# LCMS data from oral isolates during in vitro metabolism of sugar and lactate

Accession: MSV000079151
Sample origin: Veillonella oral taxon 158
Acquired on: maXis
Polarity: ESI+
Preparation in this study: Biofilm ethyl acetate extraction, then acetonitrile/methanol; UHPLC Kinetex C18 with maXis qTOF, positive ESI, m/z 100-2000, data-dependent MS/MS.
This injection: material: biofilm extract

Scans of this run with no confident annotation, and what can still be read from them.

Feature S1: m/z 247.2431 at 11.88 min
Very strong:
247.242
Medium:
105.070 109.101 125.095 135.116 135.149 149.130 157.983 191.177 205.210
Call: Tentative composition C18H31+.

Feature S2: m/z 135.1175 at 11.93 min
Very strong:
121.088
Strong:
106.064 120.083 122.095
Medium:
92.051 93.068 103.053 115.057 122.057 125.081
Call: Tentative composition C10H15+. A better scan would help confirm this. Much of the strong signal is not assigned to this ion.

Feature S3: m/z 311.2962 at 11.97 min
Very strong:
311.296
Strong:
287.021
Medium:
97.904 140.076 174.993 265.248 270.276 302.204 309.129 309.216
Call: Tentative composition C20H39O2+. A better scan would help confirm this.

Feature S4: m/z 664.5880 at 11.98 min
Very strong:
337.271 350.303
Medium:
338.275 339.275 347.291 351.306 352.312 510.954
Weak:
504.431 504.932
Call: A weak lead: Cer 39:0;O4, C39H79NO5, [M+Na]+. Estimated probability 0.50.

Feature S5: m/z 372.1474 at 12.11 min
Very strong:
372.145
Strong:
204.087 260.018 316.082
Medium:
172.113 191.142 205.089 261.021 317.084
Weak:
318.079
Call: Ranked ion formulas (unconfirmed): C20H22NO6+ (score 0.60, explains 74%). If right, neutral C20H21NO6, [M+H]+. Assuming C20H22NO6+: peaks explained: 316.082 C16H14NO6+, 204.087 C8H14NO5+, 172.113 C12H14N+. Precursor loses C4H8 to 316.082.

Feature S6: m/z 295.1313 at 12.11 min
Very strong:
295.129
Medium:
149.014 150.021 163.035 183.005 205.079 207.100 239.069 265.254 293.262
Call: Precursor loses C4H8 to 239.069.

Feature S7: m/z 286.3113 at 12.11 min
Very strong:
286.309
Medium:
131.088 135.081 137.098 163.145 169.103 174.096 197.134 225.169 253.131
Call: Tentative composition C18H40NO+. A better scan would help confirm this. Much of the strong signal is not assigned to this ion.

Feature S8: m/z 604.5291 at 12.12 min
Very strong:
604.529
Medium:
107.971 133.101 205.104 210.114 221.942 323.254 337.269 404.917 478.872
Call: Composition C36H71NNaO4+; not identified further. Another ion of the same compound would help confirm this.

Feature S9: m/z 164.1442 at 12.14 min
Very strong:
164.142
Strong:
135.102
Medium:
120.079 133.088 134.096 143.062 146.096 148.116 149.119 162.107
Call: C11H18N+; most likely C11H17N as [M+H]+. No structure assigned.

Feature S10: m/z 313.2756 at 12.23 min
Very strong:
299.258 [C18H35O3+]
Strong:
263.236 [C18H31O+] 281.246 [C18H33O2+]
Medium:
123.117 [C9H15+] 137.132 [C10H17+] 161.132 [C12H17+] 189.162 245.222 253.251 [C17H33O+] 300.258
Call: C19H37O3+; most likely C19H36O3 as [M+H]+. No structure assigned. Estimated probability 0.89.
Candidates for C19H36O3 [M+H]+, with the chance of each: Methyl 10-oxooctadecanoate, CCCCCCCCC(=O)CCCCCCCCC(=O)OC 0.44; not listed 0.56

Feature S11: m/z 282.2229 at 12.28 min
Very strong:
282.221 [precursor]
Strong:
134.096 [C9H12N+]
Medium:
135.099 210.127 [C15H16N+] 211.133
Weak:
130.162 145.107 154.159 [C10H20N+] 212.140 219.172
Call: [M+H]+ of C20H27N; a weak lead is DBDPA, CC(C)(C)c1ccc(Nc2ccc(C(C)(C)C)cc2)cc1 or something close to it. Estimated probability 0.66.
Candidates for C20H27N [M+H]+, with the chance of each: DBDPA, CC(C)(C)c1ccc(Nc2ccc(C(C)(C)C)cc2)cc1 0.43; N-phenyl-4-(2,4,4-trimethylpentan-2-yl)aniline, CC(C)(C)CC(C)(C)c1ccc(Nc2ccccc2)cc1 0.22; not listed 0.35

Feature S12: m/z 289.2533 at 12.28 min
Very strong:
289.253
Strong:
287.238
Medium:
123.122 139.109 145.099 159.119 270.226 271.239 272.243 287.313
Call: Composition C20H33O+; not identified further.

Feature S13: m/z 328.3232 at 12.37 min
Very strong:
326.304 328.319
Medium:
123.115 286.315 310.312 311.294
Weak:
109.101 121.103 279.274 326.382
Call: Composition C20H42NO2+; not identified further.

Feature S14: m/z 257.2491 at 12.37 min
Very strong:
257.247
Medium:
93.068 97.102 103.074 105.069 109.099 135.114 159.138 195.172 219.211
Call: Composition C16H33O2+; not identified further.

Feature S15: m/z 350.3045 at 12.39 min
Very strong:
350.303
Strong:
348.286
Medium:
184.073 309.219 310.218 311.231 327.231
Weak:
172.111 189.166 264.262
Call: Tentative composition C22H40NO2+. A better scan would help confirm this.

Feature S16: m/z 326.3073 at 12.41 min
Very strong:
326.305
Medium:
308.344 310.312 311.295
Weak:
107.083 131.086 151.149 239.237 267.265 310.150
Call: Tentative composition C20H40NO2+.

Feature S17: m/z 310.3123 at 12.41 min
Very strong:
310.309 [precursor]
Strong:
228.231 [C14H30NO+]
Medium:
102.091 [C5H12NO+] 109.099 127.146 [C9H19+] 135.122 181.153 199.969
Weak:
137.131 [C10H17+] 165.979
Call: C20H40NO+; most likely C20H39NO as [M+H]+. No structure assigned. Estimated probability 0.82.

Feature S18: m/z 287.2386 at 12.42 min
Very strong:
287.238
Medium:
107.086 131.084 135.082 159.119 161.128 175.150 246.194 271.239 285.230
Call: Composition C20H31O+; not identified further.

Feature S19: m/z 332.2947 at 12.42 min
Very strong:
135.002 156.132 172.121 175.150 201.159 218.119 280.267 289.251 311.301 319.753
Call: Tentative composition C20H39NNaO+. Another ion of the same compound would help confirm this.

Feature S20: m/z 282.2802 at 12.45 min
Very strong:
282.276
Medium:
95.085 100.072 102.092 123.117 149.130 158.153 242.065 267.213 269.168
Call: Tentative composition C18H36NO+.

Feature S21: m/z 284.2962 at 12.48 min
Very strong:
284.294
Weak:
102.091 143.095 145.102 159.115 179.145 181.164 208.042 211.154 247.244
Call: Tentative composition C18H38NO+. A better scan would help confirm this.

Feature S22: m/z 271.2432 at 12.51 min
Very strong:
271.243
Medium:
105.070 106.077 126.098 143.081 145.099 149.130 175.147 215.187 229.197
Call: Tentative composition C20H31+.

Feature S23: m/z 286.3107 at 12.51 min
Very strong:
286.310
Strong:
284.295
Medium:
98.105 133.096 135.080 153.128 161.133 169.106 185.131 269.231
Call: Tentative composition C18H40NO+. A better scan would help confirm this.

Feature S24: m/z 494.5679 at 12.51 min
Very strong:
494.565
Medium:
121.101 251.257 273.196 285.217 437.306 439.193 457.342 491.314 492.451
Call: Tentative composition C34H72N+. A better scan would help confirm this.

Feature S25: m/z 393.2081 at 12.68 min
Very strong:
172.115 [C9H18NS+]
Strong:
204.087 [C9H18NS2+]
Medium:
116.053 [C5H10NS+] 128.143 [C8H18N+] 173.117 206.086 264.058 371.260 380.212 393.203 [precursor]
Call: C18H37N2OS3+; most likely C18H36N2OS3 as [M+H]+. No structure assigned. Estimated probability 0.82.
Candidates for C18H36N2OS3 [M+H]+, with the chance of each: CCCCN(CCCC)C(=O)SSC(=S)N(CCCC)CCCC (in silico) 0.19; not listed 0.81

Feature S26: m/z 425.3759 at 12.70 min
Very strong:
282.279 [C18H36NO+]
Strong:
300.290 [C18H38NO2+]
Medium:
172.114 254.248 [C16H32NO+] 255.251 283.282 301.291 382.076 384.074 423.349
Call: C25H49N2O3+; most likely C25H48N2O3 as [M+H]+. No structure assigned. A better scan would help confirm this. Estimated probability 0.71.
Candidates for C25H48N2O3 [M+H]+, with the chance of each: O=C(O)CCCCCCCCCCCCCCCCCNC(=O)NC1CCCCC1 (in silico) 0.09; ethyl 16-(cyclohexylcarbamoylamino)hexadecanoate, CCOC(=O)CCCCCCCCCCCCCCCNC(=O)NC1CCCCC1 0.05; not listed 0.86

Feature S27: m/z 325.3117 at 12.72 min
Very strong:
275.270 [C20H35+] 293.283 [C20H37O+]
Strong:
163.146 [C12H19+] 223.204 [C15H27O+] 294.284
Medium:
135.117 [C10H15+] 171.135 178.168 185.152 [C11H21O2+] 256.231
Call: Likely the lipid FA 20:1 methyl ester (C21H40O2, [M+H]+). Estimated probability 0.75.

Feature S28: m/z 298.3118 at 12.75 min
Very strong:
256.263 [C16H34NO+] 298.310 [precursor]
Strong:
257.264
Medium:
95.087 [C7H11+] 97.110 109.097 116.108 [C6H14NO+] 165.164 175.169 248.244
Call: C19H40NO+; most likely C19H39NO as [M+H]+. No structure assigned. Estimated probability 0.84.

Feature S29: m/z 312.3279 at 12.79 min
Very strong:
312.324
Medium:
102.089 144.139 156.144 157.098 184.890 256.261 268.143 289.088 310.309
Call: C20H42NO+; most likely C20H41NO as [M+H]+. No structure assigned.

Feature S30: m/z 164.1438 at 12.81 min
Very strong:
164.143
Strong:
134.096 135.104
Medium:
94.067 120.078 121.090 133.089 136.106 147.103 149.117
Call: C11H18N+; most likely C11H17N as [M+H]+. No structure assigned.

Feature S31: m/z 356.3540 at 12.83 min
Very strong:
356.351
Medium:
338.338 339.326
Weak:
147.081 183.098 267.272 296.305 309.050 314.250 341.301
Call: Composition C22H46NO2+; not identified further.

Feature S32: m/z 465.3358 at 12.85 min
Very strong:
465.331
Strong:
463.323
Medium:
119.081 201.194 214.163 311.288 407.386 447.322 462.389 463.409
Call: Precursor loses H2O to 447.322.

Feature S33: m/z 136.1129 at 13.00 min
Very strong:
136.111 [precursor]
Strong:
121.088
Medium:
120.080 [C8H10N+] 122.092 134.098
Weak:
103.054 107.073 108.080 [C7H10N+] 117.059 118.069
Call: Composition C9H14N+; not identified further. A better scan would help confirm this. Estimated probability 0.90.

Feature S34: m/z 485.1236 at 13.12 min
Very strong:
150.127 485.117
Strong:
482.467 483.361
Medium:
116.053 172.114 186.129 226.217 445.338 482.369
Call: No annotation.
